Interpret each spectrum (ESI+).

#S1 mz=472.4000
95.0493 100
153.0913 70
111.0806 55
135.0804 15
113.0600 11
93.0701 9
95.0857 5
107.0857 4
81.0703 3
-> Tentative composition C27H54NO5+. A better scan would help confirm this. Retention time: 6.1 min.
Peaks:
  93.0701 C7H9+
  95.0493 C6H7O+
  95.0857 C7H11+
  107.0857 C8H11+
  111.0806 C7H11O+
  113.0600 C6H9O2+
  135.0804 C9H11O+
  153.0913 C9H13O2+

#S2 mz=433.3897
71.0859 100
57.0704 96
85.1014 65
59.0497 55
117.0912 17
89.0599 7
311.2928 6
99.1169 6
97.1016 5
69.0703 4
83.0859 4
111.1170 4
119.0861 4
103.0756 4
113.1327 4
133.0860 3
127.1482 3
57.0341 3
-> Ion C25H53O5+, likely [M+H]+ of C25H52O5; structure open. Retention time: 6.1 min.
Peaks:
  57.0704 C4H9+
  59.0497 C3H7O+
  69.0703 C5H9+
  71.0859 C5H11+
  85.1014 C6H13+
  97.1016 C7H13+
  99.1169 C7H15+
  117.0912 C6H13O2+
Chance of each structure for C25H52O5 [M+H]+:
  0.16 CCCCCCCCCCCCCOCC(C)OCC(C)OCC(C)OCC(C)O (in silico)
  0.84 other

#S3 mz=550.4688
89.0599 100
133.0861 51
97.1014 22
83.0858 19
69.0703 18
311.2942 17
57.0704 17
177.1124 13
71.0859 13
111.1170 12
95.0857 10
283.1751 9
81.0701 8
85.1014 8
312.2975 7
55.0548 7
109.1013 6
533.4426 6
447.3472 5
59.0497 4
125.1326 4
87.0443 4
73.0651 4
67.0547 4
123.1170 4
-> [M+NH4]+ of C30H60O7; a weak lead is CCCCCCCCC=CCCCCCCCCOCCOCCOCCOCCOCCOCCO or something close to it. Retention time: 6.0 min.
Peaks:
  55.0548 C4H7+
  57.0704 C4H9+
  59.0497 C3H7O+
  69.0703 C5H9+
  71.0859 C5H11+
  81.0701 C6H9+
  83.0858 C6H11+
  85.1014 C6H13+
  95.0857 C7H11+
  97.1014 C7H13+
  109.1013 C8H13+
  111.1170 C8H15+
  125.1326 C9H17+
  283.1751 C12H27O7+
  533.4426 C30H61O7+
Chance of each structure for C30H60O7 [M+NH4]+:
  0.62 CCCCCCCCC=CCCCCCCCCOCCOCCOCCOCCOCCOCCO
  0.38 other

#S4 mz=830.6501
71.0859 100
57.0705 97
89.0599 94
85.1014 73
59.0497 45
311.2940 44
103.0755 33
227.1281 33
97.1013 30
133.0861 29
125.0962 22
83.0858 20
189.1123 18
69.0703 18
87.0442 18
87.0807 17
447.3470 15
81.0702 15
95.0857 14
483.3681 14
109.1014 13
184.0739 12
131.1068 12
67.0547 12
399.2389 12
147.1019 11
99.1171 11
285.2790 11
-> Low-mass fragments fit 147.1019 C7H15O3+, 133.0861 C6H13O3+, 131.1068 C7H15O2+, 109.1014 C8H13+, 103.0755 C5H11O2+, 99.1171 C7H15+, 97.1013 C7H13+, 95.0857 C7H11+, 89.0599 C4H9O2+, 87.0807 C5H11O+, 87.0442 C4H7O2+, 85.1014 C6H13+, 83.0858 C6H11+, 81.0702 C6H9+, 71.0859 C5H11+, 69.0703 C5H9+, 67.0547 C5H7+, 59.0497 C3H7O+, 57.0705 C4H9+. Often a marker: 133.0861 (polyethylene glycol unit), 89.0599 (polyethylene glycol unit); isomers are possible. Retention time: 6.1 min.

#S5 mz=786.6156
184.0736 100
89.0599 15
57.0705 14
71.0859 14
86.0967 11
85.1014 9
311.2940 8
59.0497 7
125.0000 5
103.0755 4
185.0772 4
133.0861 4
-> Low-mass fragments fit 89.0599 C4H9O2+, 86.0967 C5H12N+, 85.1014 C6H13+, 71.0859 C5H11+, 59.0497 C3H7O+, 57.0705 C4H9+. Retention time: 6.1 min.

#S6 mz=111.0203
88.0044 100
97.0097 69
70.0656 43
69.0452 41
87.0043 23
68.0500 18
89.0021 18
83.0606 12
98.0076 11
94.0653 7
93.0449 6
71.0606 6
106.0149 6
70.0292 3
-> No annotation. Retention time: 6.0 min.

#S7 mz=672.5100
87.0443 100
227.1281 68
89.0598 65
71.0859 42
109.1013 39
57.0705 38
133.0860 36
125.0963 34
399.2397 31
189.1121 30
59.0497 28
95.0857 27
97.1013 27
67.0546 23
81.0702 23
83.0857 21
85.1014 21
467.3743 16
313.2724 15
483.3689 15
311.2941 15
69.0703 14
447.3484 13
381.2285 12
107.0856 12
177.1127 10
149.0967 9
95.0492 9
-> Low-mass fragments fit 149.0967 C10H13O+, 133.0860 C6H13O3+, 109.1013 C8H13+, 107.0856 C8H11+, 97.1013 C7H13+, 95.0857 C7H11+, 89.0598 C4H9O2+, 87.0443 C4H7O2+, 85.1014 C6H13+, 83.0857 C6H11+, 81.0702 C6H9+, 71.0859 C5H11+, 69.0703 C5H9+, 67.0546 C5H7+, 59.0497 C3H7O+, 57.0705 C4H9+. Often a marker: 133.0860 (polyethylene glycol unit), 89.0598 (polyethylene glycol unit); isomers are possible. Retention time: 6.1 min.

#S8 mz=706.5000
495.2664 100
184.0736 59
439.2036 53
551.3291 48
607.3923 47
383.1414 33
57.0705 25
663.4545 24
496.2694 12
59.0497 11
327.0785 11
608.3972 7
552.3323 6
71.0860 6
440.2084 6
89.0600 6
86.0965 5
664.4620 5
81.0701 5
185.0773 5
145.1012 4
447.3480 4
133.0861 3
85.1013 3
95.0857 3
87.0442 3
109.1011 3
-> Low-mass fragments fit 89.0600 C4H9O2+, 86.0965 C5H12N+, 71.0860 C5H11+, 59.0497 C3H7O+, 57.0705 C4H9+. Retention time: 6.0 min.

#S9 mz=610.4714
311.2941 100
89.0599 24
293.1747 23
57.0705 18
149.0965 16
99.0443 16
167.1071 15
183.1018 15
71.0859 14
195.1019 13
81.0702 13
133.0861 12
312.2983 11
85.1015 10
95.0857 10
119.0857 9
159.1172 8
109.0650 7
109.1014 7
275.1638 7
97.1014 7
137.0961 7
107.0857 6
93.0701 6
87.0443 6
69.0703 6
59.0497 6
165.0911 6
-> Tentative composition C35H64NO7+. A better scan would help confirm this. Retention time: 6.1 min.
Peaks:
  57.0705 C4H9+
  59.0497 C3H7O+
  69.0703 C5H9+
  71.0859 C5H11+
  81.0702 C6H9+
  85.1015 C6H13+
  87.0443 C4H7O2+
  93.0701 C7H9+
  95.0857 C7H11+
  97.1014 C7H13+
  99.0443 C5H7O2+
  107.0857 C8H11+
  109.0650 C7H9O+
  109.1014 C8H13+
  119.0857 C9H11+
  137.0961 C9H13O+
  149.0965 C10H13O+
  159.1172 C12H15+
  165.0911 C10H13O2+
  167.1071 C10H15O2+
  183.1018 C10H15O3+
  195.1019 C11H15O3+
  275.1638 C17H23O3+
  293.1747 C17H25O4+
  311.2941 C20H39O2+
Chance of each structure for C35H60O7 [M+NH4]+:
  0.11 CCCCCCCCCCCCC(O)C1CCC(C(O)CCCCC(=O)CC2CCCC(CC3=CC(C)OC3=O)O2)O1
  0.89 other

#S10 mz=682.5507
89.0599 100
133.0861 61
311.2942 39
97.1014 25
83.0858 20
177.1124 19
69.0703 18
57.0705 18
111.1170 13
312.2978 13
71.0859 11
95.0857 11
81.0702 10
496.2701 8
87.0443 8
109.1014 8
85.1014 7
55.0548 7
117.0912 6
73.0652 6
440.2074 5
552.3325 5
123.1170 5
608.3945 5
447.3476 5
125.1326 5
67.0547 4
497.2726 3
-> [M+NH4]+ of C36H72O10; a weak lead is CCCCCCCCC=CCCCCCCCCOCCOCCOCCOCCOCCOCCOCCOCCOCCO or something close to it. Retention time: 6.0 min.
Peaks:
  55.0548 C4H7+
  57.0705 C4H9+
  67.0547 C5H7+
  69.0703 C5H9+
  71.0859 C5H11+
  73.0652 C4H9O+
  81.0702 C6H9+
  83.0858 C6H11+
  85.1014 C6H13+
  87.0443 C4H7O2+
  95.0857 C7H11+
  97.1014 C7H13+
  109.1014 C8H13+
  111.1170 C8H15+
  117.0912 C6H13O2+
  123.1170 C9H15+
  125.1326 C9H17+
  311.2942 C20H39O2+
Chance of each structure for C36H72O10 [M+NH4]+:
  0.56 CCCCCCCCC=CCCCCCCCCOCCOCCOCCOCCOCCOCCOCCOCCOCCO
  0.44 other

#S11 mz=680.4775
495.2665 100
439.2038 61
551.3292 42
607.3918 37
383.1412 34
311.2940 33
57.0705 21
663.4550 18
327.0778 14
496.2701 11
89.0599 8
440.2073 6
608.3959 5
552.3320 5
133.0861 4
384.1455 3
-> [M+NH4]+ of C42H63O4P, probably Tris(2,4-di-tert-butylphenyl)phosphate, CC(C)(C)c1ccc(OP(=O)(Oc2ccc(C(C)(C)C)cc2C(C)(C)C)Oc2ccc(C(C)(C)C)cc2C(C)(C)C)c(C(C)(C)C)c1. Retention time: 6.0 min.
Peaks:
  57.0705 C4H9+
  327.0778 C18H16O4P+
  383.1412 C22H24O4P+
  439.2038 C26H32O4P+
  495.2665 C30H40O4P+
  551.3292 C34H48O4P+
  607.3918 C38H56O4P+
  663.4550 C42H64O4P+
Chance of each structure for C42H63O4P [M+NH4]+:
  0.84 Tris(2,4-di-tert-butylphenyl)phosphate, CC(C)(C)c1ccc(OP(=O)(Oc2ccc(C(C)(C)C)cc2C(C)(C)C)Oc2ccc(C(C)(C)C)cc2C(C)(C)C)c(C(C)(C)C)c1
  0.16 other

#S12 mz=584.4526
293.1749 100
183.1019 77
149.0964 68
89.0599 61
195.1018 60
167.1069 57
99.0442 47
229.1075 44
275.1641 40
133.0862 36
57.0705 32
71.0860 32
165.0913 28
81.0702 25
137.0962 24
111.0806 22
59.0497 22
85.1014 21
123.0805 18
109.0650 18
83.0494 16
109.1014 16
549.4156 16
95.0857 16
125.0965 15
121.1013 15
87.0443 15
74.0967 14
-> Ion C33H62NO7+, likely [M+NH4]+ of C33H58O7; structure open. A better scan would help confirm this. Retention time: 6.1 min.
Peaks:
  57.0705 C4H9+
  59.0497 C3H7O+
  71.0860 C5H11+
  81.0702 C6H9+
  83.0494 C5H7O+
  85.1014 C6H13+
  87.0443 C4H7O2+
  95.0857 C7H11+
  99.0442 C5H7O2+
  109.0650 C7H9O+
  109.1014 C8H13+
  111.0806 C7H11O+
  137.0962 C9H13O+
  149.0964 C10H13O+
  165.0913 C10H13O2+
  167.1069 C10H15O2+
  183.1019 C10H15O3+
  195.1018 C11H15O3+
  229.1075 C11H17O5+
  275.1641 C17H23O3+
  293.1749 C17H25O4+
  549.4156 C33H57O6+

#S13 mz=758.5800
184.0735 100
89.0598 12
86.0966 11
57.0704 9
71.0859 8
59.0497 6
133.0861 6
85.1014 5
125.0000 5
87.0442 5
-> Low-mass fragments fit 133.0861 C6H13O3+, 89.0598 C4H9O2+, 86.0966 C5H12N+, 85.1014 C6H13+, 71.0859 C5H11+, 59.0497 C3H7O+, 57.0704 C4H9+. Retention time: 6.0 min.

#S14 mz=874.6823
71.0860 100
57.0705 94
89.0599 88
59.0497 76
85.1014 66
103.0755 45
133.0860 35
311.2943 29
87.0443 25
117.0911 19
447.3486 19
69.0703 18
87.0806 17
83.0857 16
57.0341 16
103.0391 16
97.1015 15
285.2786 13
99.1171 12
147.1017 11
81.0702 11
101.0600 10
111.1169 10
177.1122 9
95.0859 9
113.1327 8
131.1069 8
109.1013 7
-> Low-mass fragments fit 147.1017 C7H15O3+, 133.0860 C6H13O3+, 131.1069 C7H15O2+, 117.0911 C6H13O2+, 113.1327 C8H17+, 111.1169 C8H15+, 109.1013 C8H13+, 103.0755 C5H11O2+, 103.0391 C4H7O3+, 101.0600 C5H9O2+, 99.1171 C7H15+, 97.1015 C7H13+, 95.0859 C7H11+, 89.0599 C4H9O2+, 87.0806 C5H11O+, 87.0443 C4H7O2+, 85.1014 C6H13+, 83.0857 C6H11+, 81.0702 C6H9+, 71.0860 C5H11+, 69.0703 C5H9+, 59.0497 C3H7O+, 57.0705 C4H9+, 57.0341 C3H5O+. Often a marker: 133.0860 (polyethylene glycol unit), 89.0599 (polyethylene glycol unit); isomers are possible. Retention time: 6.1 min.

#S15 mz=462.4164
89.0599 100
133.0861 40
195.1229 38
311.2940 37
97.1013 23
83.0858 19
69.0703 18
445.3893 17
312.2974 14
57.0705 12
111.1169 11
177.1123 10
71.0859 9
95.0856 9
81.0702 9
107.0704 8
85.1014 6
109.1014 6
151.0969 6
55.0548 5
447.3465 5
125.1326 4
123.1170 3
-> [M+NH4]+ of C26H52O5; a weak lead is 2-[2-[2-(2-octadec-9-enoxyethoxy)ethoxy]ethoxy]ethanol, CCCCCCCCC=CCCCCCCCCOCCOCCOCCOCCO or something close to it. Class: Organooxygen compounds. Retention time: 6.0 min.
Peaks:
  55.0548 C4H7+
  57.0705 C4H9+
  69.0703 C5H9+
  71.0859 C5H11+
  81.0702 C6H9+
  83.0858 C6H11+
  85.1014 C6H13+
  95.0856 C7H11+
  97.1013 C7H13+
  107.0704 C4H11O3+
  109.1014 C8H13+
  111.1169 C8H15+
  151.0969 C6H15O4+
  195.1229 C8H19O5+
  445.3893 C26H53O5+
Chance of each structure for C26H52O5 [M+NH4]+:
  0.66 2-[2-[2-(2-octadec-9-enoxyethoxy)ethoxy]ethoxy]ethanol, CCCCCCCCC=CCCCCCCCCOCCOCCOCCOCCO
  0.34 other

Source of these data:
Organism: Homo sapiens
Mass spectrometer: Q Exactive
Study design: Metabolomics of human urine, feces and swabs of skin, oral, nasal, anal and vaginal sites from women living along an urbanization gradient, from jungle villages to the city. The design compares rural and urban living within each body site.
Sample metadata: material: arm skin; extract: ethanol-water (9:1); method: C18 positive ESI, Q Exactive; clinical group: healthy
Dataset: Amerindians UrbanizationGradient
Tags: feces, urine, skin, urban
